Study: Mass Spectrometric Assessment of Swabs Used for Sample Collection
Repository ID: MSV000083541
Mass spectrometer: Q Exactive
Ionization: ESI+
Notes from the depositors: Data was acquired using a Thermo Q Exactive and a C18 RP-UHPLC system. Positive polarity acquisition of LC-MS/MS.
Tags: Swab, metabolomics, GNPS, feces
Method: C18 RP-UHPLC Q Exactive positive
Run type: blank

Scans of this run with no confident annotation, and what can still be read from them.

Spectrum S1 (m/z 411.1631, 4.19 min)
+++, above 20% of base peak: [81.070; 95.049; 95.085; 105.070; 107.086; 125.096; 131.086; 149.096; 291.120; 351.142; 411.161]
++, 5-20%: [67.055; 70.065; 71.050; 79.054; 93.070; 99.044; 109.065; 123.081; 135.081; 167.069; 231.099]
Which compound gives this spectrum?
Precursor loses C2H4O2 to 351.142, C6H12O6 to 231.099. By mass alone: 149.096 C10H13O+, 135.081 C9H11O+, 131.086 C10H11+, 123.081 C8H11O+, 109.065 C7H9O+, 107.086 C8H11+, 105.070 C8H9+, 99.044 C5H7O2+, 95.085 C7H11+, 95.049 C6H7O+, 93.070 C7H9+, 81.070 C6H9+, 79.054 C6H7+, 71.050 C4H7O+, 70.065 C4H8N+, 67.055 C5H7+.

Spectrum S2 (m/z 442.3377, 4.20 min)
+++, above 20% of base peak: [59.050 [C3H7O+]; 117.091 [C6H13O2+]]
++, 5-20%: [57.034 [C3H5O+]; 81.070 [C6H9+]; 107.086 [C8H11+]; 125.096; 153.091 [C9H13O2+]; 175.133 [C9H19O3+]]
+, below 5%: [79.054; 83.086 [C6H11+]; 93.070; 95.085 [C7H11+]; 97.101 [C7H13+]; 99.044; 99.081; 109.101; 111.081; 115.076; 123.044; 135.081 [C9H11O+]; 165.091; 233.176]
What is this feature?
Tentatively PPG (7), CC(O)COC(C)COC(C)COC(C)COC(C)COC(C)COC(C)CO (C21H44O8, [M+NH4]+). (p = 0.70).
Ranked candidates for C21H44O8 [M+NH4]+: PPG (7), CC(O)COC(C)COC(C)COC(C)COC(C)COC(C)COC(C)CO (0.70); CC(O)COCC(C)OCC(C)OCC(C)OCC(C)OCC(C)OCC(C)O (0.05); other (0.25)

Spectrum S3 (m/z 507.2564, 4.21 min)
+++, above 20% of base peak: [79.054 [C6H7+]; 81.070 [C6H9+]; 95.049 [C6H7O+]; 95.086 [C7H11+]; 99.044 [C5H7O2+]; 107.049 [C7H7O+]; 107.086 [C8H11+]; 109.065 [C7H9O+]; 109.101 [C8H13+]; 121.101; 123.043 [C5H8NaO2+]; 123.080 [C8H11O+]; 125.096; 135.080 [C9H11O+]; 137.060 [C8H9O2+]; 149.096 [C10H13O+]; 151.075 [C9H11O2+]; 161.096 [C11H13O+]; 163.112 [C11H15O+]; 165.091 [C10H13O2+]; 207.100 [C10H16NaO3+]; 251.125 [C12H20NaO4+]]
What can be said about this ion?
Tentative composition C25H40NaO9+. A better scan would help confirm this. (p = 0.66)

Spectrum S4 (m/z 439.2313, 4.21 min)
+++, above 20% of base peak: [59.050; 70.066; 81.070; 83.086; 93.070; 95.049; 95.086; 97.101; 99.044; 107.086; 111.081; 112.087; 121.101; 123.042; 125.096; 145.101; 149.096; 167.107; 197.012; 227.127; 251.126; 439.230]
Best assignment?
By mass alone: 167.107 C10H15O2+, 149.096 C10H13O+, 145.101 C11H13+, 112.087 C5H10N3+, 111.081 C7H11O+, 107.086 C8H11+, 99.044 C5H7O2+, 97.101 C7H13+, 95.086 C7H11+, 95.049 C6H7O+, 93.070 C7H9+, 83.086 C6H11+, 81.070 C6H9+, 70.066 C4H8N+, 59.050 C3H7O+.

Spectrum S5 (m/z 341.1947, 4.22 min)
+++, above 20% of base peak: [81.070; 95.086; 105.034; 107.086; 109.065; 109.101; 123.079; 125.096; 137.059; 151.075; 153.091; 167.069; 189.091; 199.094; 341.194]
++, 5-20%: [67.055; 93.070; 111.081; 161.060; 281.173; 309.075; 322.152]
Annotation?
By mass alone: 153.091 C9H13O2+, 111.081 C7H11O+, 109.101 C8H13+, 109.065 C7H9O+, 107.086 C8H11+, 95.086 C7H11+, 93.070 C7H9+, 81.070 C6H9+, 67.055 C5H7+.

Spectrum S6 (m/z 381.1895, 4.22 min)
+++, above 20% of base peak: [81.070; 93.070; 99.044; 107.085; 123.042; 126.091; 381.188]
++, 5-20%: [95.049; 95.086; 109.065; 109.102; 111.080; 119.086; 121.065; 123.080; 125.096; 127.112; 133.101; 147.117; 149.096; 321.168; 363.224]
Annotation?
By mass alone: 149.096 C10H13O+, 147.117 C11H15+, 133.101 C10H13+, 127.112 C8H15O+, 126.091 C7H12NO+, 123.080 C8H11O+, 121.065 C8H9O+, 119.086 C9H11+, 111.080 C7H11O+, 109.102 C8H13+, 109.065 C7H9O+, 107.085 C8H11+, 99.044 C5H7O2+, 95.086 C7H11+, 95.049 C6H7O+, 93.070 C7H9+, 81.070 C6H9+.

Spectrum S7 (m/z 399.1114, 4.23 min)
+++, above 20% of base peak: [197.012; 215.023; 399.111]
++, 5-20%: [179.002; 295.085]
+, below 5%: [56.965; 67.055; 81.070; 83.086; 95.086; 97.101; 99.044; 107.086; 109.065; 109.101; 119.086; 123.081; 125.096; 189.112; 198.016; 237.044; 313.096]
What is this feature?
Ranked ion formulas (unconfirmed): C18H23O8S+ 0.32.

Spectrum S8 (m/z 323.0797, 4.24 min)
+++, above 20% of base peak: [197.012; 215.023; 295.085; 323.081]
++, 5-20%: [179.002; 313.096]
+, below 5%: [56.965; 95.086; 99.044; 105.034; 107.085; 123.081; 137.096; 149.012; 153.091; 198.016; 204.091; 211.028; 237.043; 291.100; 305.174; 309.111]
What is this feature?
Likely metal adduct ion. (p = 0.71)
